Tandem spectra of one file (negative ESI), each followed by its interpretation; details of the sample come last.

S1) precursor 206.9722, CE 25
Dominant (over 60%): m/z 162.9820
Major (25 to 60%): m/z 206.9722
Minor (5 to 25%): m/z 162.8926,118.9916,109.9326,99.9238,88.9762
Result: Reads as inorganic or metal-containing ion. (p = 0.80). Eluted at 110 s.

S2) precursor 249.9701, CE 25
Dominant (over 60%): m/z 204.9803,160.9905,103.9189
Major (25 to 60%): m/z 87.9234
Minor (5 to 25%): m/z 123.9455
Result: Reads as inorganic or metal-containing ion. (p = 0.80) The spectrum may be mixed. Eluted at 110 s.

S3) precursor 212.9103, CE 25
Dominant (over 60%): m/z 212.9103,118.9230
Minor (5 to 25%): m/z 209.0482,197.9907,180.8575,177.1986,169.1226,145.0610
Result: Reads as inorganic or metal-containing ion. This scan alone may not settle the call. (p = 0.78) The spectrum may be mixed. Eluted at 114 s.

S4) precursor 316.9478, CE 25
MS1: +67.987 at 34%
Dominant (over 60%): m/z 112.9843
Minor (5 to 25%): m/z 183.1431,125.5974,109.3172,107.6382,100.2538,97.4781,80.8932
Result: Reads as inorganic or metal-containing ion. This scan alone may not settle the call. (p = 0.78). Eluted at 115 s.

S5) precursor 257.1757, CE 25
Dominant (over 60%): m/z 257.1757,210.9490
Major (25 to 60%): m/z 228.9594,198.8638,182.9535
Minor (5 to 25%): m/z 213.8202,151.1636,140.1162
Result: Reads as inorganic or metal-containing ion. This scan alone may not settle the call. (p = 0.78). Eluted at 116 s.

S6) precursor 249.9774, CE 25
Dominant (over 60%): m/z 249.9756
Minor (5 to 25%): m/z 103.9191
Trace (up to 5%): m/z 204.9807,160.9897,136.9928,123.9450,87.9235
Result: Reads as inorganic or metal-containing ion. (p = 0.80). Eluted at 116 s.

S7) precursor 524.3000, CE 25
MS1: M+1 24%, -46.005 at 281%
Dominant (over 60%): m/z 437.2683 [C21H42O7P- (loss of C3H5NO2)],152.9949 [C3H6O5P-]
Minor (5 to 25%): m/z 524.3002 [C24H47NO9P- (precursor)],464.3160,420.0458,337.7960,110.9918,109.0192,78.9572
Result: Ion formula C24H47NO9P-; adduct and structure open. Likely class: Glycerophospholipids. This scan alone may not settle the call. (p = 0.93). Eluted at 117 s.

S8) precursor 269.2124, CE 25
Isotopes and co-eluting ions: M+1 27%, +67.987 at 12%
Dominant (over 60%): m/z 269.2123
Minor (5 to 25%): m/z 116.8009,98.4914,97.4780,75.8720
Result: Ion formula C16H29O3-; adduct and structure open. This scan alone may not settle the call. Eluted at 117 s.

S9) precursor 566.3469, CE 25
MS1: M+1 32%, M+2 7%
Dominant (over 60%): m/z 506.3243 [C25H49NO7P- (loss of C2H4O2)],281.2483 [C18H33O2-]
Major (25 to 60%): m/z 97.4779
Minor (5 to 25%): m/z 489.3826,147.7835,136.3564,108.7995,104.4044,95.5315
Result: Tentative composition C27H53NO9P-. (p = 0.73). Eluted at 120 s.

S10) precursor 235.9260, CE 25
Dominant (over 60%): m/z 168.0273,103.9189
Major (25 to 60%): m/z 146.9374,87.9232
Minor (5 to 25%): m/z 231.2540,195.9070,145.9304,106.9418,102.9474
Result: Reads as inorganic or metal-containing ion. (p = 0.80). Eluted at 121 s.

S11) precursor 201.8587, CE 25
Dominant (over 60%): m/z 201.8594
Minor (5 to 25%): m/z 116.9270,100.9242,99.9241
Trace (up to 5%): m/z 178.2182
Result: Reads as inorganic or metal-containing ion. (p = 0.80). Eluted at 123 s.

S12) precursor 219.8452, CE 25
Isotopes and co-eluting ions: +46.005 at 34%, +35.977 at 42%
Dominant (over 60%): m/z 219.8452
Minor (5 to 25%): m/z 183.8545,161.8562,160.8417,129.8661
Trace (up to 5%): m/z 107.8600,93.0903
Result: Reads as inorganic or metal-containing ion. This scan alone may not settle the call. (p = 0.78). Eluted at 123 s.

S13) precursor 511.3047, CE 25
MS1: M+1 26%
Dominant (over 60%): m/z 511.3026 [C24H48O9P- (precursor)],283.2639 [C18H35O2-]
Major (25 to 60%): m/z 312.3545,84.9327
Result: Probably LPG 18:0, C24H49O9P, as [M-H]-. (p = 0.74). Eluted at 124 s.

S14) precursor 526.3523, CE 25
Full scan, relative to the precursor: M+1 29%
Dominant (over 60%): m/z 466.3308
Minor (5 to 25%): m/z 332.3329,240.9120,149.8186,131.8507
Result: Formula candidates: C25H53NO8P-, score 0.68. Assuming C25H53NO8P-: fragments: 466.3308 C23H49NO6P-, 332.3329 C23H42N-. Neutral losses: C2H4O2 to 466.3308. Eluted at 125 s.

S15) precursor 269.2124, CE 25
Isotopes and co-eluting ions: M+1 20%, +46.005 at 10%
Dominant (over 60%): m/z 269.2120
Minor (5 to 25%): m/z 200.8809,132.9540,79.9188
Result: Tentative composition C16H29O3-. This scan alone may not settle the call. Eluted at 125 s.

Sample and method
Species: Homo sapiens
MS platform: Thermo Q Exactive Orbitrap
This injection: blank injection
Extract: methanol-chloroform lipid extraction
Medium: DMEM with 10% fetal bovine serum
Method: negative ion mode
Strain: RCC4
Genotype: control shRNA (shNC)
Material: renal cancer cells
Data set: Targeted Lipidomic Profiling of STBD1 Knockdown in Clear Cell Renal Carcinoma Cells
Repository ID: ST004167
